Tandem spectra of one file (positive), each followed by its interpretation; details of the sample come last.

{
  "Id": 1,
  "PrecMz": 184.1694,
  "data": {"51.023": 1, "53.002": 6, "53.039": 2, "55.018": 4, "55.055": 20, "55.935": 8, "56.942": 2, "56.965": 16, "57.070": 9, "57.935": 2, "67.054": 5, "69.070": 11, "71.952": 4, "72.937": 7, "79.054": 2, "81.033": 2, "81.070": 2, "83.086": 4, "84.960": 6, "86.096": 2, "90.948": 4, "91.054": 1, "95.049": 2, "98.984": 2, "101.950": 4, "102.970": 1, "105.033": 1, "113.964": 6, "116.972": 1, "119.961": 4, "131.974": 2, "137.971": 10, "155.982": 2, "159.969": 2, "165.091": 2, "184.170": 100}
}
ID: C11H22NO+; most likely C11H21NO as [M+H]+. No structure assigned. RT = 10.3 min

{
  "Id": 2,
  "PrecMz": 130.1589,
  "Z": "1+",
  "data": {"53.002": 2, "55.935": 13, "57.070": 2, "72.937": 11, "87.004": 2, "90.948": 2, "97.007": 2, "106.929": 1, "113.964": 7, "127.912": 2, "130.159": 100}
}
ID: Ion formula probably C8H20N+. RT = 10.2 min

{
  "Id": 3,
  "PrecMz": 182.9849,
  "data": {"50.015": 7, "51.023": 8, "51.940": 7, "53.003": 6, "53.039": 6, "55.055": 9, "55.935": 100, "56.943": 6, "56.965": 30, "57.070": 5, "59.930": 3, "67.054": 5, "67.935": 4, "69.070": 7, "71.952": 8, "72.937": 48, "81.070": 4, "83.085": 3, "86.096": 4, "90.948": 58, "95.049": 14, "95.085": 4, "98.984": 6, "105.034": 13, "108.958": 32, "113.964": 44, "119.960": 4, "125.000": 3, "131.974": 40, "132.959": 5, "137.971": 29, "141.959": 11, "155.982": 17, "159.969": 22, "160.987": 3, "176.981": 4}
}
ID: Reads as inorganic or metal-containing ion. RT = 10.3 min

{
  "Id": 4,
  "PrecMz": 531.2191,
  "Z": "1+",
  "data": {"52.019": 1, "59.024": 3, "91.923": 3, "183.898": 2, "309.181": [17, "C19H26NaO2+"], "355.188": [44, "C20H28NaO4+"], "356.192": 4, "531.221": [100, "C26H36NaO10+ precursor"]}
}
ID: C26H36NaO10+; most likely C26H36O10 as [M+Na]+. No structure assigned. RT = 10.2 min

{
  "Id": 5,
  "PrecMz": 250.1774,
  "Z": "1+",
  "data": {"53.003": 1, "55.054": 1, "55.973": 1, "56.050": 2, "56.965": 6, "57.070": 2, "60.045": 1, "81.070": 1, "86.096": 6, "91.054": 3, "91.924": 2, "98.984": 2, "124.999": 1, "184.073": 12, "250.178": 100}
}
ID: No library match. No formula scored well. Small ions: 86.096 C5H12N+, 81.070 C6H9+, 60.045 C2H6NO+, 57.070 C4H9+, 56.050 C3H6N+, 55.054 C4H7+. RT = 10.2 min

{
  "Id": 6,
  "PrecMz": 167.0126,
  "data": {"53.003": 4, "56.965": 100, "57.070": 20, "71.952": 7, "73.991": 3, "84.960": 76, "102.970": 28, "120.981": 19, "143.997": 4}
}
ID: Reads as inorganic or metal-containing ion. RT = 10.2 min

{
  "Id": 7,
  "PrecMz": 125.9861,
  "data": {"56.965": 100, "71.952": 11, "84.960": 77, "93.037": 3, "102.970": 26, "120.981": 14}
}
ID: Reads as inorganic or metal-containing ion. RT = 10.3 min

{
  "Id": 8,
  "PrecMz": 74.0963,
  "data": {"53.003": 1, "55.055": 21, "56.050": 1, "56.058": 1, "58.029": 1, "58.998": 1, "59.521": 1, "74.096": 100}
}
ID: Ion formula probably C4H12N+. RT = 10.3 min

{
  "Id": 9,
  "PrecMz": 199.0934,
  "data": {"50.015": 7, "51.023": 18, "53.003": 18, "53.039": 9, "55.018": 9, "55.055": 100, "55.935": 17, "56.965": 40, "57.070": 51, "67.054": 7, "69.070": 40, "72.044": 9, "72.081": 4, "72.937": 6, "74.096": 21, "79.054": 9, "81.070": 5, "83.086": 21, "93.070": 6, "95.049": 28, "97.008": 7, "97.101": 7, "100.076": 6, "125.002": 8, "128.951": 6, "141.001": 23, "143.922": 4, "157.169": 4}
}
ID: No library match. No formula scored well. Small ions: 97.101 C7H13+, 83.086 C6H11+, 69.070 C5H9+, 57.070 C4H9+, 55.055 C4H7+. RT = 10.3 min

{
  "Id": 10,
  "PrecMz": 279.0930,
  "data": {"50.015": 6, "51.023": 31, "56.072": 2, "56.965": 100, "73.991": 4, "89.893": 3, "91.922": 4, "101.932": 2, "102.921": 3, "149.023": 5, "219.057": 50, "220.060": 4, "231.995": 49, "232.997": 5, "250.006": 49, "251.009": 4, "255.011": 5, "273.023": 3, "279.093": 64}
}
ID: Ion formula C18H16OP+; adduct and structure open. Some main peaks are unassigned, so the spectrum may be mixed. RT = 10.2 min

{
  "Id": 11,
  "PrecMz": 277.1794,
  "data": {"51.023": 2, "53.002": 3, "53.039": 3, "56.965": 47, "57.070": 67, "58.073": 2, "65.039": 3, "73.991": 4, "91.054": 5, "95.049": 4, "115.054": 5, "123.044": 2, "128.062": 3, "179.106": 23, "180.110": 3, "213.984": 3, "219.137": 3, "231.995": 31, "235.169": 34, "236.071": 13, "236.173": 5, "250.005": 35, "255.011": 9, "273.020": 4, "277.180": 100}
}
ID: C17H25O3+; most likely C17H24O3 as [M+H]+. No structure assigned. RT = 10.3 min

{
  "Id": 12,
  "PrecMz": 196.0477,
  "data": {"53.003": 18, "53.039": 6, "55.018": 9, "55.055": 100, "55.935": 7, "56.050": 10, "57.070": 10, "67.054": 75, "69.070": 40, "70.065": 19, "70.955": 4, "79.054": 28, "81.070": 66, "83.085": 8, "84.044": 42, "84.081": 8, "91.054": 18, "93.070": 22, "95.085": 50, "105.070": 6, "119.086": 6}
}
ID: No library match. No formula scored well. Small ions: 91.054 C7H7+, 84.044 C4H6NO+, 56.050 C3H6N+, 55.018 C3H3O+, 53.039 C4H5+. Often a marker: 91.054 (benzyl or tropylium), 84.044 (glutamate or glutamine fragment); isomers are possible. RT = 10.2 min

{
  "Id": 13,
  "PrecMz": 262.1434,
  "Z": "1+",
  "data": {"50.016": 2, "51.023": [3, "C4H3+"], "53.039": [3, "C4H5+"], "55.018": [1, "C3H3O+"], "56.965": 3, "57.070": [4, "C4H9+"], "65.039": [4, "C5H5+"], "77.039": [2, "C6H5+"], "78.047": [2, "C6H6+•"], "83.960": 2, "91.054": [13, "C7H7+"], "95.049": [11, "C6H7O+"], "103.054": [3, "C8H7+"], "115.054": [11, "C9H7+"], "116.924": 2, "131.032": 2, "203.131": [4, "C13H17NO+•"], "206.082": [3, "C11H12NO3+ (loss of C4H8)"], "246.113": [15, "C14H16NO3+ (loss of CH4)"], "247.119": [20, "C14H17NO3+•"], "262.144": [100, "C15H20NO3+ precursor"]}
}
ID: C15H20NO3+; most likely C15H19NO3 as [M+H]+. No structure assigned. RT = 10.3 min

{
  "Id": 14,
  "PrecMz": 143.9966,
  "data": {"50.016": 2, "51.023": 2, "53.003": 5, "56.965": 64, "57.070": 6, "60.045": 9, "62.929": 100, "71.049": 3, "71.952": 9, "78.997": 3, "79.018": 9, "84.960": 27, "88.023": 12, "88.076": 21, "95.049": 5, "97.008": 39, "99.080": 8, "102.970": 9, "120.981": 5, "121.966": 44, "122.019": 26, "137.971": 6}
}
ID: Reads as inorganic or metal-containing ion. This scan alone may not settle the call. RT = 10.3 min

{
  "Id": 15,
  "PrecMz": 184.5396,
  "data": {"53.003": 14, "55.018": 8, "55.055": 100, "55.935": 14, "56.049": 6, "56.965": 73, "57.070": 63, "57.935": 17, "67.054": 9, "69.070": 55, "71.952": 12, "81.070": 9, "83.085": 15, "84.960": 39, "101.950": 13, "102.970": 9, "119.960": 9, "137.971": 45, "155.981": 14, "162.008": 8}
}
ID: Reads as inorganic or metal-containing ion. This scan alone may not settle the call. RT = 10.3 min

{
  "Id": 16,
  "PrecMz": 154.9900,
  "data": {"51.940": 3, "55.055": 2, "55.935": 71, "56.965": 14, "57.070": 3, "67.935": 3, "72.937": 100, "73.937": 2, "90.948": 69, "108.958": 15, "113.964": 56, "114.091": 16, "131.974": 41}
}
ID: Reads as inorganic or metal-containing ion. RT = 10.3 min

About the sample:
Sample origin: Homo sapiens
MS platform: Q Exactive
Material: plasma
Clinical group: first episode psychosis
Study: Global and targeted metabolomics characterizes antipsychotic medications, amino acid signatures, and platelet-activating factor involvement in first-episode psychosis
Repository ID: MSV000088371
